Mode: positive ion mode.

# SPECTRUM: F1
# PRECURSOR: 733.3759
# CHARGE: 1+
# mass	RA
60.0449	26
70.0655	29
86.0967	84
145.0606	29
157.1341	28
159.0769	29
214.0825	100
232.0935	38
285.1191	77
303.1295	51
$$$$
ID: C30H53N8O13+; most likely C30H52N8O13 as [M+H]+. No structure assigned. Confidence 0.77. RT 2.3 min.
Peak assignments: 214.0825 = C8H12N3O4+; 159.0769 = C6H11N2O3+; 157.1341 = C8H17N2O+; 145.0606 = C5H9N2O3+; 86.0967 = C5H12N+; 70.0655 = C4H8N+; 60.0449 = C2H6NO+

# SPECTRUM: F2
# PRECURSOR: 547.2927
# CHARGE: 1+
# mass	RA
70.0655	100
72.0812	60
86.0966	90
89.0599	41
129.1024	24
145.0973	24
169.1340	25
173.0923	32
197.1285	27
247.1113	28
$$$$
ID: Low-mass fragments fit 173.0923 C7H13N2O3+, 169.1340 C9H17N2O+, 145.0973 C6H13N2O2+, 89.0599 C4H9O2+, 86.0966 C5H12N+, 72.0812 C4H10N+, 70.0655 C4H8N+. Often a marker: 89.0599 (polyethylene glycol unit), 86.0966 (leucine or isoleucine immonium), 70.0655 (proline immonium); isomers are possible. RT 2.3 min.

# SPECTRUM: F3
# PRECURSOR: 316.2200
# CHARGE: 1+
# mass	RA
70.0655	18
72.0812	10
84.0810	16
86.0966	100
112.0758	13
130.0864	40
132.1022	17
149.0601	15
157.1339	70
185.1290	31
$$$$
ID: Low-mass fragments fit 132.1022 C6H14NO2+, 86.0966 C5H12N+, 84.0810 C5H10N+, 72.0812 C4H10N+, 70.0655 C4H8N+. Often a marker: 86.0966 (leucine or isoleucine immonium), 84.0810 (lysine or pipecolate immonium), 70.0655 (proline immonium); isomers are possible. RT 2.3 min.

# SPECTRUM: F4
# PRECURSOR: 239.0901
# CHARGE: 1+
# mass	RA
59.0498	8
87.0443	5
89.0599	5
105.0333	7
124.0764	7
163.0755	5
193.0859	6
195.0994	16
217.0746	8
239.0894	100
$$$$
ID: Mass differences fit CO2 to 195.0994. Low-mass fragments fit 89.0599 C4H9O2+, 87.0443 C4H7O2+, 59.0498 C3H7O+. Often a marker: 89.0599 (polyethylene glycol unit); isomers are possible. RT 2.3 min.

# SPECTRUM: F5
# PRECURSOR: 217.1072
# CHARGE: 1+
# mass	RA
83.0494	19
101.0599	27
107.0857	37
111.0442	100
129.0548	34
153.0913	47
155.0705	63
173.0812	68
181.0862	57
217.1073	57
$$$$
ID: C10H17O5+; most likely C10H16O5 as [M+H]+. No structure assigned. Confidence 0.86. RT 2.3 min.
Peak assignments: 217.1073 = C10H17O5+ (precursor); 181.0862 = C10H13O3+ (loss of 2 H2O); 173.0812 = C8H13O4+ (loss of C2H4O); 155.0705 = C8H11O3+ (loss of C2H6O2); 153.0913 = C9H13O2+ (loss of CH2O2 + H2O); 129.0548 = C6H9O3+ (loss of C4H8O2); 111.0442 = C6H7O2+; 107.0857 = C8H11+; 101.0599 = C5H9O2+; 83.0494 = C5H7O+

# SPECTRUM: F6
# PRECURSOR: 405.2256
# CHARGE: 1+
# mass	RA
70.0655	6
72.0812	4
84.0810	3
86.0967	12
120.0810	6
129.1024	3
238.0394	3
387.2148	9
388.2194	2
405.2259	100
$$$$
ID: Mass differences fit H2O to 387.2148. Low-mass fragments fit 120.0810 C8H10N+, 86.0967 C5H12N+, 84.0810 C5H10N+, 72.0812 C4H10N+, 70.0655 C4H8N+. Often a marker: 120.0810 (phenylalanine immonium), 86.0967 (leucine or isoleucine immonium), 84.0810 (lysine or pipecolate immonium); isomers are possible. Candidate ion formulas, none certain: C18H33N2O8+ (80% of fragment height). RT 2.4 min.

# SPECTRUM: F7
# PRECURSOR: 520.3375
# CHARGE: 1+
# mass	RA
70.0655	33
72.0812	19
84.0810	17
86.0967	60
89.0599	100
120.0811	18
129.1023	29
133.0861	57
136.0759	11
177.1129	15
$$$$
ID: Low-mass fragments fit 136.0759 C8H10NO+, 120.0811 C8H10N+, 89.0599 C4H9O2+, 86.0967 C5H12N+, 84.0810 C5H10N+, 72.0812 C4H10N+, 70.0655 C4H8N+. Often a marker: 120.0811 (phenylalanine immonium), 89.0599 (polyethylene glycol unit), 86.0967 (leucine or isoleucine immonium); isomers are possible. Candidate ion formulas, none certain: C28H46N3O6+ (88% of fragment height). RT 2.4 min.

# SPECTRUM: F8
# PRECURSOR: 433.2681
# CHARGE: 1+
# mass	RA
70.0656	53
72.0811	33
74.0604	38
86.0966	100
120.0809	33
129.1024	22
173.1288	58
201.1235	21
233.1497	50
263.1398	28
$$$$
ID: C19H37N4O7+; most likely C19H36N4O7 as [M+H]+. No structure assigned. Confidence 0.79. RT 2.4 min.
Peak assignments: 233.1497 = C10H21N2O4+; 201.1235 = C9H17N2O3+; 173.1288 = C8H17N2O2+; 129.1024 = C6H13N2O+; 120.0809 = C8H10N+; 86.0966 = C5H12N+; 74.0604 = C3H8NO+; 72.0811 = C4H10N+; 70.0656 = C4H8N+

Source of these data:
Organism or sample type: Rattus norvegicus
Acquired on: Q Exactive
Material: feces
Title: ONR RatStudy
